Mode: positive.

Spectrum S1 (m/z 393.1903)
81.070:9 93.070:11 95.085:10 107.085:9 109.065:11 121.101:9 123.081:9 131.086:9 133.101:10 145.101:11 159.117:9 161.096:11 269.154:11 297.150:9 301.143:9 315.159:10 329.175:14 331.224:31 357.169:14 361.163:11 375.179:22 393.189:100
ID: Losses from the precursor: H2O to 375.179, CH4O to 361.163, 2 H2O to 357.169, CH2O2 + H2O to 329.175. By mass alone: 159.117 C12H15+, 145.101 C11H13+, 133.101 C10H13+, 131.086 C10H11+, 121.101 C9H13+, 109.065 C7H9O+, 107.085 C8H11+, 95.085 C7H11+, 93.070 C7H9+, 81.070 C6H9+. No formula scored well. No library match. Retention time: 7.3 min.

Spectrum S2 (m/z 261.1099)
95.086:4[C7H11+] 105.070:4[C8H9+] 119.086:5[C9H11+] 133.101:4[C10H13+] 145.101:5[C11H13+] 149.096:4[C10H13O+] 151.075:4[C9H11O2+] 157.101:4[C12H13+] 159.081:5[C11H11O+] 159.117:5[C12H15+] 171.117:4 177.091:4[C11H13O2+ loss of C2H5NaO2] 187.112:4[C13H15O+ loss of H3NaO3] 201.090:6 201.127:7 215.106:4 215.143:8 219.138:4 225.128:5 243.101:6 243.138:11 261.109:100[C13H18NaO4+ (precursor)]
ID: Best ion formula, uncertain: C13H18NaO4+. Estimated probability 0.77. Retention time: 7.4 min.

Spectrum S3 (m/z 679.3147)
81.070:2[C6H9+] 123.042:3[C5H8NaO2+] 135.080:2[C9H11O+] 149.095:3 155.032:5[C5H8NaO4+] 163.893:2 175.111:2[C12H15O+] 237.152:2 273.142:2 285.112:2[C17H17O4+] 287.074:15[C10H16NaO8+] 375.177:3 415.228:12 419.116:9[C15H24NaO12+] 547.275:25[C26H43O12+] 679.314:100[C29H52NaO16+ (precursor)]
ID: Ion C29H52NaO16+, likely [M+Na]+ of C29H52O16; structure open. Estimated probability 0.75. Retention time: 7.4 min.

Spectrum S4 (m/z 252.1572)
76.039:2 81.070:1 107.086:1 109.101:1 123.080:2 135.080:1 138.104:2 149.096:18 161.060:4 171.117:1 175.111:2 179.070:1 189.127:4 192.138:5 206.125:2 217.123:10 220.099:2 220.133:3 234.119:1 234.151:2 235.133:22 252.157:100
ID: The ion is C12H23NNaO3+. This ion alone may not settle the call. Retention time: 7.5 min.

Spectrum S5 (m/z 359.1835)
81.070:1[C6H9+] 95.086:1[C7H11+] 97.065:1[C6H9O+] 107.086:1[C8H11+] 109.065:1[C7H9O+] 109.101:1[C8H13+] 119.086:1[C9H11+] 121.101:1[C9H13+] 123.080:1 131.086:1[C10H11+] 145.102:1[C11H13+] 151.076:1[C9H11O2+] 159.117:1[C12H15+] 238.217:2 256.227:6 295.170:1 313.144:1 313.180:2 331.188:1[C18H28NaO4+ loss of CO] 341.138:1 341.175:2 359.184:100[C19H28NaO5+ (precursor)]
ID: The ion is C19H28NaO5+. This ion alone may not settle the call. Estimated probability 0.92. Retention time: 7.5 min.

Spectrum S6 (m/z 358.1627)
97.065:1 107.086:1 109.101:1 119.086:1 123.081:1 175.073:6[C9H12NaO2+] 188.068:3[C9H11NNaO2+] 193.084:9[C9H14NaO3+] 206.079:51[C9H13NNaO3+] 277.180:1 281.004:2 305.175:1 314.173:27[C17H25NNaO3+ loss of CO2] 323.149:1 323.185:2 358.163:100[C18H25NNaO5+ (precursor)]
ID: Ion C18H25NNaO5+, likely [M+Na]+ of C18H25NO5; structure open. Estimated probability 0.86. Retention time: 7.5 min.

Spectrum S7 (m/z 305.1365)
109.065:10[C7H9O+] 119.086:10[C9H11+] 135.080:9[C9H11O+] 145.101:9[C11H13+] 151.075:13[C9H11O2+] 157.101:9[C12H13+] 159.117:9[C12H15+] 171.117:11[C13H15+] 173.097:11[C12H13O+] 185.133:10[C14H17+] 189.090:9[C12H13O2+] 203.106:9[C13H15O2+] 227.143:10 229.123:8[C15H17O2+ loss of H5NaO3] 241.159:10 245.115:34[C13H18NaO3+ loss of C2H4O2] 245.153:12 259.169:14 269.154:9 287.128:11 287.164:27 305.136:100[C15H22NaO5+ (precursor)]
ID: Ion C15H22NaO5+, likely [M+Na]+ of C15H22O5; structure open. Estimated probability 0.77. Retention time: 7.5 min.

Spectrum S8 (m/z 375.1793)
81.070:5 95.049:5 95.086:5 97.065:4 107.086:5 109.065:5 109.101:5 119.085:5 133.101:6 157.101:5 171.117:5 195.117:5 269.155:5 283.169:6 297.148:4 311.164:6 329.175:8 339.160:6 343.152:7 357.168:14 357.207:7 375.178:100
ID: Losses from the precursor: H2O to 357.168, CH4O to 343.152, CH2O2 to 329.175, CH2O2 + H2O to 311.164. By mass alone: 171.117 C13H15+, 157.101 C12H13+, 119.085 C9H11+, 109.101 C8H13+, 109.065 C7H9O+, 107.086 C8H11+, 97.065 C6H9O+, 95.086 C7H11+, 95.049 C6H7O+, 81.070 C6H9+. No formula scored well. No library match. Retention time: 7.5 min.

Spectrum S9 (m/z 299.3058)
81.070:2[C6H9+] 85.101:1 86.097:18[C5H12N+] 95.086:2[C7H11+] 97.065:1 105.070:1 107.086:1 109.065:1 109.101:1 121.101:1 123.080:1 133.101:1 137.096:1 155.143:7[C10H19O+] 161.096:1 172.170:1[C10H22NO+] 184.169:1 211.087:1 240.232:22[C15H30NO+ loss of C3H9N] 249.066:1 281.092:1 299.306:100[C18H39N2O+ (precursor)]
ID: [M+H]+ of C18H38N2O; probably N-(4-aminobutyl)tetradecanamide, CCCCCCCCCCCCCC(=O)NCCCCN or a near isomer. Estimated probability 0.76. Retention time: 7.6 min.

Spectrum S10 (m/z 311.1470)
93.070:5[C7H9+] 95.086:6[C7H11+] 97.065:7[C6H9O+] 107.086:6[C8H11+] 109.101:5[C8H13+] 119.086:6[C9H11+] 121.101:6[C9H13+] 123.042:8[C5H8NaO2+] 123.080:8 133.101:9[C10H13+] 151.112:7[C10H15O+] 159.117:5[C12H15+] 175.111:5[C12H15O+] 181.085:5 191.106:9 237.111:8[C11H18NaO4+ loss of C3H6O2] 251.126:43[C12H20NaO4+ loss of C2H4O2] 252.232:7 275.164:6 279.123:5 293.175:6 311.147:100[C14H24NaO6+ (precursor)]
ID: Best ion formula, uncertain: C14H24NaO6+. Estimated probability 0.53. Retention time: 7.6 min.

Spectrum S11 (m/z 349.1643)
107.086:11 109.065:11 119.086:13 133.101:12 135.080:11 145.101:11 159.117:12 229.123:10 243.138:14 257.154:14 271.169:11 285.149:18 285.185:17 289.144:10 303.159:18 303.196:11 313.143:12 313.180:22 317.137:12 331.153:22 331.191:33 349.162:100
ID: Losses from the precursor: H2O to 331.153, CH4O to 317.137, CH2O2 to 303.159, CH2O2 + H2O to 285.149. By mass alone: 159.117 C12H15+, 145.101 C11H13+, 135.080 C9H11O+, 133.101 C10H13+, 119.086 C9H11+, 109.065 C7H9O+, 107.086 C8H11+. No formula scored well. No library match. Retention time: 7.6 min.

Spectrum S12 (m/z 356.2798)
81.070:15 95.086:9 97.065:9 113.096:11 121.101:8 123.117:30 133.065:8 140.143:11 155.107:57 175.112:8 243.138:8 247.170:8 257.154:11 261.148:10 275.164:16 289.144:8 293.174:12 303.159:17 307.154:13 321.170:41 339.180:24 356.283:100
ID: By mass alone: 155.107 C9H15O2+, 140.143 C9H18N+, 123.117 C9H15+, 121.101 C9H13+, 113.096 C7H13O+, 97.065 C6H9O+, 95.086 C7H11+, 81.070 C6H9+. No formula scored well. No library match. Retention time: 7.7 min.

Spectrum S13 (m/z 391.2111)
81.070:7[C6H9+] 95.049:7[C6H7O+] 107.086:8[C8H11+] 109.065:9[C7H9O+] 119.086:9[C9H11+] 123.080:8 149.023:100[C8H5O3+] 149.096:7[C10H13O+] 157.102:9[C12H13+] 159.117:7[C12H15+] 167.034:10[C8H7O4+] 299.164:7[C19H23O3+ loss of C3H8O3] 309.185:7[C21H25O2+ loss of CH6O4] 327.158:7[C20H23O4+ loss of C2H8O2] 327.196:10[C21H27O3+ loss of CH2O2 + H2O] 345.170:7[C20H25O5+ loss of C2H6O] 355.154:8 355.192:11 359.148:8 373.159:14 373.202:18 391.211:59[C22H31O6+ (precursor)]
ID: Ion C22H31O6+, likely [M+H]+ of C22H30O6; structure open. Estimated probability 0.83. Retention time: 7.7 min.

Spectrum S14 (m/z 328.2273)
95.049:21[C6H7O+] 110.060:14[C6H8NO+] 121.101:10[C9H13+] 123.081:12 135.080:8[C9H11O+] 145.101:8[C11H13+] 155.107:9[C9H15O2+] 159.117:9[C12H15+] 173.096:7[C12H13O+] 220.170:13[C14H22NO+] 233.117:9 247.169:7[C16H23O2+ loss of C5H7N] 251.127:9 265.143:13 275.164:13 279.122:14 287.125:10 293.138:17 293.174:21 311.149:13 311.185:10 328.227:100[C21H30NO2+ (precursor)]
ID: The ion is C21H30NO2+. Estimated probability 0.91. Retention time: 7.7 min.

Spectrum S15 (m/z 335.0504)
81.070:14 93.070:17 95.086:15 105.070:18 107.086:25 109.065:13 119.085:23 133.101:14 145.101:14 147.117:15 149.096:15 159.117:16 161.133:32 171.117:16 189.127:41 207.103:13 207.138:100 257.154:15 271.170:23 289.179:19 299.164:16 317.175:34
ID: By mass alone: 133.101 C10H13+, 119.085 C9H11+, 109.065 C7H9O+, 107.086 C8H11+, 105.070 C8H9+, 95.086 C7H11+, 93.070 C7H9+, 81.070 C6H9+. No formula scored well. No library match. Retention time: 7.7 min.

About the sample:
Source given for the study: environmental samples
Mass spectrometer: Q Exactive
Preparation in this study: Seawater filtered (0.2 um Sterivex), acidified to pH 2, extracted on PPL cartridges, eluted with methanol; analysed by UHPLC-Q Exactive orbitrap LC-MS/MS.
Sample: setting: dark incubation experiment; material: seawater dissolved organic matter extract; time: initial; extract: PPL solid-phase extraction, methanol eluate
Study: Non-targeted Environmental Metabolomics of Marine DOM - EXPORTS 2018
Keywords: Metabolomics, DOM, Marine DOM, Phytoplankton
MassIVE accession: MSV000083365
